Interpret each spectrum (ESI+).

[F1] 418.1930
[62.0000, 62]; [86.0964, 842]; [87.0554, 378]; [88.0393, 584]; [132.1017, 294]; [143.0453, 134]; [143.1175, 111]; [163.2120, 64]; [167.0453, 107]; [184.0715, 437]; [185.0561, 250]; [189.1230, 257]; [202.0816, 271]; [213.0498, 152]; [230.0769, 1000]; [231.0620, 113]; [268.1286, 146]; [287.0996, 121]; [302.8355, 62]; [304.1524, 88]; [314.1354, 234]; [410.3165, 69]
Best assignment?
By mass alone: 143.1175 C7H15N2O+, 143.0453 C5H7N2O3+, 132.1017 C6H14NO2+, 88.0393 C3H6NO2+, 87.0554 C3H7N2O+, 86.0964 C5H12N+. tR 55 s.

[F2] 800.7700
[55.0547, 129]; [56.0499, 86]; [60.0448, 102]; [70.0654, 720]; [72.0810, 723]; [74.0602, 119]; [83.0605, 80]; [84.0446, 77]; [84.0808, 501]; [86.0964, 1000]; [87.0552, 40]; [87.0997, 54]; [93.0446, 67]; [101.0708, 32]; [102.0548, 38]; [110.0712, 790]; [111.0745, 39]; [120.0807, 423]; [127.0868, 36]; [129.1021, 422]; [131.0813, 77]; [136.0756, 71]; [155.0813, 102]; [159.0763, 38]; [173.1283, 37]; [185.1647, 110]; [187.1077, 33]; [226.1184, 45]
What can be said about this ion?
By mass alone: 155.0813 C7H11N2O2+, 136.0756 C8H10NO+, 131.0813 C5H11N2O2+, 129.1021 C6H13N2O+, 120.0807 C8H10N+, 110.0712 C5H8N3+, 93.0446 C5H5N2+, 86.0964 C5H12N+, 84.0808 C5H10N+, 84.0446 C4H6NO+, 83.0605 C4H7N2+, 74.0602 C3H8NO+, 72.0810 C4H10N+, 70.0654 C4H8N+, 60.0448 C2H6NO+, 56.0499 C3H6N+, 55.0547 C4H7+. Possible markers: 120.0807 (phenylalanine immonium), 110.0712 (histidine immonium), 86.0964 (leucine or isoleucine immonium). tR 265 s.

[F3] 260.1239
[64.0226, 47]; [70.0654, 1000] <C4H8N+ loss of C6H10N2O5>; [84.0804, 184] <C5H10N+ loss of C5H8N2O5>; [86.0965, 56] <C5H12N+ loss of C5H6N2O5>; [111.0754, 56]; [127.1007, 54]; [173.0923, 107] <C7H13N2O3+ loss of C3H5NO2>; [227.8879, 53]; [260.1232, 102] <C10H18N3O5+ precursor>
Annotation?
Ion formula probably C10H18N3O5+. This ion alone may not settle the call. Confidence 0.59. tR 115 s.

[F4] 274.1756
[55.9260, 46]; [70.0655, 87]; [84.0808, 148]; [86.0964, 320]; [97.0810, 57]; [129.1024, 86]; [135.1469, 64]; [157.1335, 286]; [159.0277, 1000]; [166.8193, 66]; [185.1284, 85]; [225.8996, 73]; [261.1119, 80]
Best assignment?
Ion formula probably C12H24N3O4+. This ion alone may not settle the call. tR 35 s.

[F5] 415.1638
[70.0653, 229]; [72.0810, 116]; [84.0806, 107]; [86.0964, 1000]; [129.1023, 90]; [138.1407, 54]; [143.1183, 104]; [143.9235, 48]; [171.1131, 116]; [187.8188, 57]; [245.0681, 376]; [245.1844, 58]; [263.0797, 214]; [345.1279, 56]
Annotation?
Tentative formulas, best first: C20H24ClN6O2+, score 0.59. If right, neutral C20H23ClN6O2, [M+H]+. Under C20H24ClN6O2+: assigned ions: 263.0797 C11H12ClN6+, 171.1131 C8H15N2O2+, 143.1183 C7H15N2O+, 129.1023 C6H13N2O+, 86.0964 C5H12N+, 84.0806 C5H10N+, 72.0810 C4H10N+, 70.0653 C4H8N+. tR 196 s.

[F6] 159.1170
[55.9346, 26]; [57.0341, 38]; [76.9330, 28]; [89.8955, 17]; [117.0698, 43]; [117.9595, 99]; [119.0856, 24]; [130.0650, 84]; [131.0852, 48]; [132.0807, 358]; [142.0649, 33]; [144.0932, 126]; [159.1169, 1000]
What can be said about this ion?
Ion formula C12H15+; adduct and structure open. Possibly formed in the source. tR 180 s.

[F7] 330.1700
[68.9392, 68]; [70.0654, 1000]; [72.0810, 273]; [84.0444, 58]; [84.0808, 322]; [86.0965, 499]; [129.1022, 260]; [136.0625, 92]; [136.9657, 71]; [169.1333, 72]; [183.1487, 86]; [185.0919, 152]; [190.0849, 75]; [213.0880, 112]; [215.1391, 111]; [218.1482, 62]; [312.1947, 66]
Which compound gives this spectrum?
By mass alone: 169.1333 C9H17N2O+, 129.1022 C6H13N2O+, 86.0965 C5H12N+, 84.0808 C5H10N+, 84.0444 C4H6NO+, 72.0810 C4H10N+, 70.0654 C4H8N+. Possible markers: 86.0965 (leucine or isoleucine immonium), 84.0808 (lysine or pipecolate immonium), 70.0654 (proline immonium). tR 36 s.

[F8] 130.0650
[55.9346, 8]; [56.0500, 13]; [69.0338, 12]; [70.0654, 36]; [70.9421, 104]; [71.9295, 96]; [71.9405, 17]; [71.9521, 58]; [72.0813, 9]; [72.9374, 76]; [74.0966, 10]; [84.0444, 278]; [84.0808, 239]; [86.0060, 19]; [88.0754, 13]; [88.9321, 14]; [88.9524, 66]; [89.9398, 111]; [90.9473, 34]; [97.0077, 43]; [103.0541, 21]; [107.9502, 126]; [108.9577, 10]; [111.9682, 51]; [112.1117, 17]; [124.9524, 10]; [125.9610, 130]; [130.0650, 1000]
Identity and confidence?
Ion formula probably C9H8N+. The call may need more than this one scan. tR 55 s.

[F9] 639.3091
[101.0021, 49]; [110.0709, 574] <C5H8N3+>; [162.0651, 48]; [166.0612, 58] <C7H8N3O2+>; [167.0930, 187] <C7H11N4O+>; [179.0942, 68]; [180.0775, 81] <C8H10N3O2+>; [187.1066, 47]; [195.0879, 88] <C8H11N4O2+>; [197.1038, 82] <C8H13N4O2+>; [205.2333, 47]; [208.0717, 220] <C9H10N3O3+>; [225.0982, 1000] <C9H13N4O3+>; [226.1021, 59]; [236.0854, 50]; [338.1849, 57]; [446.4553, 54]; [480.2215, 52]
What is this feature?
Ion formula probably C27H43N8O10+. Confidence 0.62. tR 121 s.

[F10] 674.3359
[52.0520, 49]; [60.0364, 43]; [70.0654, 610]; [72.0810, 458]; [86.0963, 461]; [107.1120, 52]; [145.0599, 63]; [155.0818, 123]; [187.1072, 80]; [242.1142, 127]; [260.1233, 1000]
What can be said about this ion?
By mass alone: 155.0818 C7H11N2O2+, 86.0963 C5H12N+, 72.0810 C4H10N+, 70.0654 C4H8N+. Possible markers: 86.0963 (leucine or isoleucine immonium), 70.0654 (proline immonium). tR 130 s.

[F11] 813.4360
[55.0545, 41] <C4H7+>; [70.0654, 1000] <C4H8N+>; [72.0811, 839] <C4H10N+>; [86.0965, 235] <C5H12N+>; [101.1149, 31]; [127.0866, 142] <C6H11N2O+>; [129.0653, 62] <C5H9N2O2+>; [132.1020, 141] <C6H14NO2+>; [155.0814, 842] <C7H11N2O2+>; [169.1332, 41] <C9H17N2O+>; [198.1235, 62] <C9H16N3O2+>; [201.1226, 275] <C9H17N2O3+>; [203.1384, 140] <C9H19N2O3+>; [226.1189, 697] <C10H16N3O3+>; [229.1182, 234] <C10H17N2O4+>; [245.0773, 68]; [311.2057, 43] <C14H31O7+>; [344.1466, 425] <C15H18N7O3+>; [357.2128, 974]; [358.2163, 147]; [431.7964, 34]; [449.4645, 44]; [623.4232, 34]
What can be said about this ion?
Ion formula probably C36H61N8O13+. Confidence 0.59. tR 190 s.

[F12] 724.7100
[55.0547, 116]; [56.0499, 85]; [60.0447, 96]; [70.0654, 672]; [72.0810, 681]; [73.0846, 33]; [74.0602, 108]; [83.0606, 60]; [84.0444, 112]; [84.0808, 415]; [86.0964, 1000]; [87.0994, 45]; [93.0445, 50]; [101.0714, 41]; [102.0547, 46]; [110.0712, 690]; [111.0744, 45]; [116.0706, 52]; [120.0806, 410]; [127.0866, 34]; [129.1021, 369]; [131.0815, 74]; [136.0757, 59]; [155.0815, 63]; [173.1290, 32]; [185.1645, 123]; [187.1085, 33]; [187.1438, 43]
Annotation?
By mass alone: 155.0815 C7H11N2O2+, 136.0757 C8H10NO+, 131.0815 C5H11N2O2+, 129.1021 C6H13N2O+, 120.0806 C8H10N+, 116.0706 C5H10NO2+, 110.0712 C5H8N3+, 86.0964 C5H12N+, 84.0808 C5H10N+, 84.0444 C4H6NO+, 83.0606 C4H7N2+, 74.0602 C3H8NO+, 72.0810 C4H10N+, 70.0654 C4H8N+, 60.0447 C2H6NO+, 56.0499 C3H6N+, 55.0547 C4H7+. Possible markers: 120.0806 (phenylalanine immonium), 110.0712 (histidine immonium), 86.0964 (leucine or isoleucine immonium). tR 266 s.

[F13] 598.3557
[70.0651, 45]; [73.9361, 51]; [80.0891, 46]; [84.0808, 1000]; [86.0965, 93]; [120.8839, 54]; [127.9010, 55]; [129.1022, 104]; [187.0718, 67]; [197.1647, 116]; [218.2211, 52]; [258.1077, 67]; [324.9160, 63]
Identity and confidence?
By mass alone: 129.1022 C6H13N2O+, 86.0965 C5H12N+, 84.0808 C5H10N+. Possible markers: 84.0808 (lysine or pipecolate immonium). tR 121 s.

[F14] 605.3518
[53.9850, 55]; [56.9913, 68]; [70.0653, 179] <C4H8N+>; [72.0810, 810] <C4H10N+>; [86.0965, 391] <C5H12N+>; [159.1126, 1000] <C7H15N2O2+>; [171.0765, 133] <C7H11N2O3+>; [173.1281, 180] <C8H17N2O2+>; [187.1078, 465] <C8H15N2O3+>; [201.1236, 153] <C9H17N2O3+>; [231.1687, 82]; [270.1452, 123] <C12H20N3O4+>; [339.1663, 81] <C15H23N4O5+>
What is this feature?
Likely formula C26H48N6O10 ([M+H]+, ion C26H49N6O10+). Confidence 0.76. tR 169 s.

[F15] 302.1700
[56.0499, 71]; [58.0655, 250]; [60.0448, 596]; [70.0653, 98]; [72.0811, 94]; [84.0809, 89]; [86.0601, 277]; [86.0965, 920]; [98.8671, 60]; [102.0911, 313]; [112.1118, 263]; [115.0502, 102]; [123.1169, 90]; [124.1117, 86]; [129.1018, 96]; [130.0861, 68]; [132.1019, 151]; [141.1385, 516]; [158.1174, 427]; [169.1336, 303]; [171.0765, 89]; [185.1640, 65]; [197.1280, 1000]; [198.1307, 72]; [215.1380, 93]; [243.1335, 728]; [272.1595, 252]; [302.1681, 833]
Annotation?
Precursor loses CH2O to 272.1595. By mass alone: 171.0765 C7H11N2O3+, 169.1336 C9H17N2O+, 158.1174 C8H16NO2+, 141.1385 C8H17N2+, 132.1019 C6H14NO2+, 130.0861 C6H12NO2+, 129.1018 C6H13N2O+, 124.1117 C8H14N+, 123.1169 C9H15+, 115.0502 C4H7N2O2+, 112.1118 C7H14N+, 102.0911 C5H12NO+, 86.0965 C5H12N+, 86.0601 C4H8NO+, 84.0809 C5H10N+, 72.0811 C4H10N+, 70.0653 C4H8N+, 60.0448 C2H6NO+, 58.0655 C3H8N+, 56.0499 C3H6N+. Possible markers: 86.0965 (leucine or isoleucine immonium). Tentative formulas, best first: C13H24N3O5+, score 0.14. tR 43 s.

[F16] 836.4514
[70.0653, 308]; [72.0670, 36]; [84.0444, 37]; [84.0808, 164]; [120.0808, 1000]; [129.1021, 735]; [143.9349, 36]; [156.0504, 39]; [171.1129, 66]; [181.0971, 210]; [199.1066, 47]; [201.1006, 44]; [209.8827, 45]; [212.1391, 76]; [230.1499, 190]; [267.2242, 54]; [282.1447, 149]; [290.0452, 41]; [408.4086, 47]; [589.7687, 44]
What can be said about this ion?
By mass alone: 171.1129 C8H15N2O2+, 129.1021 C6H13N2O+, 120.0808 C8H10N+, 84.0808 C5H10N+, 70.0653 C4H8N+. Possible markers: 120.0808 (phenylalanine immonium), 84.0808 (lysine or pipecolate immonium), 70.0653 (proline immonium). tR 136 s.

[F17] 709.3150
[56.0172, 55]; [56.9496, 43]; [72.0811, 105] <C4H10N+>; [83.8731, 53]; [86.0966, 86] <C5H12N+>; [110.0711, 647] <C5H8N3+>; [136.0754, 68] <C8H10NO+>; [164.1193, 64]; [225.0978, 268] <C9H13N4O3+>; [235.0812, 60] <C9H15O7+>; [236.0666, 267] <C10H10N3O4+>; [238.2840, 58]; [253.0929, 1000] <C10H13N4O4+>; [254.0956, 67]; [352.1612, 109]
Annotation?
Ion formula probably C33H46N6NaO10+. This ion alone may not settle the call. Confidence 0.79. tR 183 s.

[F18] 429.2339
[51.5158, 46]; [65.2660, 55]; [70.0655, 765] <C4H8N+>; [72.0809, 135] <C4H10N+>; [100.6056, 58]; [125.6177, 56]; [215.1393, 1000] <C10H19N2O3+>; [236.6093, 69]
Annotation?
Likely formula C19H32N4O7 ([M+H]+, ion C19H33N4O7+). Class: Polypeptides. Confidence 0.99. tR 93 s.
Chance of each structure for C19H32N4O7 [M+H]+: CC(C)C(N)C(=O)NC(CC(=O)O)C(=O)N1CCCC1C(=O)NC(C(=O)O)C(C)C (in silico): 22% | something else: 78%

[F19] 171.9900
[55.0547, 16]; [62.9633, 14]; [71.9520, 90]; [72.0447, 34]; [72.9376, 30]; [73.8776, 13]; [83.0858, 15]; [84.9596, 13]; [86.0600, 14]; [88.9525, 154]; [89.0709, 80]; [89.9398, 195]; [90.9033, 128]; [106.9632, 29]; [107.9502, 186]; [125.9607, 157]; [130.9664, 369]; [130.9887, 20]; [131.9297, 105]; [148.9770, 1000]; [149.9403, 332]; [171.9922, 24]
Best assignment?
Likely inorganic or metal-containing ion. Confidence 0.80. tR 238 s.

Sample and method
Sample origin: Rattus
Mass spectrometer: Q Exactive
Preparation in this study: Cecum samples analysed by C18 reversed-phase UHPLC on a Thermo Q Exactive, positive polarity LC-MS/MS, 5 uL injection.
Material: cecum
Method: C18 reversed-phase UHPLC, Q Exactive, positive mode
Dataset: SEED - Rat Cecum
Repository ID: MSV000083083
